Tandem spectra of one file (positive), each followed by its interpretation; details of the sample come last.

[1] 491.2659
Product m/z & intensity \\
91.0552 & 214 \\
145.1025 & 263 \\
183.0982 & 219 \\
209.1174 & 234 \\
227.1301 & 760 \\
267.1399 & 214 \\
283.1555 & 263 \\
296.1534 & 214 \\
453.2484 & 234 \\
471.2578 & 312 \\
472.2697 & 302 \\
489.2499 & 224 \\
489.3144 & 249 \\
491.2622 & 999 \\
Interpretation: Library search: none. No confident formula. Neutral losses: HF to 471.2578. tR 4.4 min.

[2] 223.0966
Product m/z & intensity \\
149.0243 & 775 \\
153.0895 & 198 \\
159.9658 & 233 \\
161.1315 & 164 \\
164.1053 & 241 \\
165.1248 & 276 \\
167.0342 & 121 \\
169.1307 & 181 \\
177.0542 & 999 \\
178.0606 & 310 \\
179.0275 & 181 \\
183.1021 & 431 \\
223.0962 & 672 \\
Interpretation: C12H15O4+; most likely C12H14O4 as [M+H]+. No structure assigned. Confidence 0.82. tR 4.7 min.
Structure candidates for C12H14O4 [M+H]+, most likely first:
- 0.44 Diethyl phthalate, CCOC(=O)c1ccccc1C(=O)OCC
- 0.04 2,2-diethoxy-1-benzofuran-3-one, CCOC1(OCC)Oc2ccccc2C1=O
- 0.52 not listed
Fragment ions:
- 149.0243 C8H5O3+ (loss of C4H10O)
- 153.0895 C9H13O2+ (loss of C3H2O2)
- 167.0342 C8H7O4+ (loss of C4H8)
- 177.0542 C10H9O3+ (loss of C2H6O)
- 223.0962 C12H15O4+ (precursor)

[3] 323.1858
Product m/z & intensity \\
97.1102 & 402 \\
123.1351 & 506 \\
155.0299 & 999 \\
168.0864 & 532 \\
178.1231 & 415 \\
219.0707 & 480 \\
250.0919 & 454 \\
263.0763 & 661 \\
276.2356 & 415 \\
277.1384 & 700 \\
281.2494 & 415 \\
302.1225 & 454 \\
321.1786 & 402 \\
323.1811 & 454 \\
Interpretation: Best ion formula, uncertain: C18H27O5+. This spectrum alone may not be enough to confirm it. Some main peaks are unassigned, so the spectrum may be mixed. tR 5.2 min.

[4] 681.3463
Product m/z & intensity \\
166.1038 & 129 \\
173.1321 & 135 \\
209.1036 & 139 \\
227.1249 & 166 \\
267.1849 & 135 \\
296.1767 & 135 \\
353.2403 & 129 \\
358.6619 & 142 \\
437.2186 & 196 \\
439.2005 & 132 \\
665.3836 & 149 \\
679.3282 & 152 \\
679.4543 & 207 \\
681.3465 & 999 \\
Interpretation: Best ion formula, uncertain: C33H54NaO13+. This ion alone may not settle the call. Confidence 0.68. tR 5.3 min.
Fragment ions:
- 209.1036 C8H17O6+
- 227.1249 C10H20NaO4+
- 439.2005 C22H31O9+
- 681.3465 C33H54NaO13+ (precursor)

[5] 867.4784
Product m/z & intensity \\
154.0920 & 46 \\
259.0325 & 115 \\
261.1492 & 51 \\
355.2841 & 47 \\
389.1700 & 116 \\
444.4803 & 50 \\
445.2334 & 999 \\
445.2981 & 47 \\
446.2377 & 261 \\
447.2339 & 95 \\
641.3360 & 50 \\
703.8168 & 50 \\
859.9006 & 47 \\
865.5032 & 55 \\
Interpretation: [2M+Na]+ of C20H39O7P; best candidate, uncertain: dibutyl 2-dibutoxyphosphorylbutanedioate, CCCCOC(=O)CC(C(=O)OCCCC)P(=O)(OCCCC)OCCCC. This ion alone may not settle the call. Confidence 0.53. tR 6.8 min.

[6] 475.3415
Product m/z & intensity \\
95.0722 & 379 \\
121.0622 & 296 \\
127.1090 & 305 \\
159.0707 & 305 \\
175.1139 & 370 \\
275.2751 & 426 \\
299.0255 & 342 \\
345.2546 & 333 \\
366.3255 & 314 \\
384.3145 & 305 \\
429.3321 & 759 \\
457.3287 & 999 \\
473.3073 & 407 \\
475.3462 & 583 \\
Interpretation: Best ion formula, uncertain: C29H47O5+. tR 7.0 min.

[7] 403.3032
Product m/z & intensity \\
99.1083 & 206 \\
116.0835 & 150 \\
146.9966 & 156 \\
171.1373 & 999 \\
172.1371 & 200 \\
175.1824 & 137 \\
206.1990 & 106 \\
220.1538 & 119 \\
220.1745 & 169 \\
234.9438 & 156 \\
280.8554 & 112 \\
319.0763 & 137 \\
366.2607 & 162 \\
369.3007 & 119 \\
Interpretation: The ion is C22H43O6+. This scan alone may not settle the call. Some main peaks are unassigned, so the spectrum may be mixed. tR 7.4 min.

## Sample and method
Instrument: maXis
Method: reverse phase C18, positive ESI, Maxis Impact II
Run type: blank
Data set: Lululemon clothes study
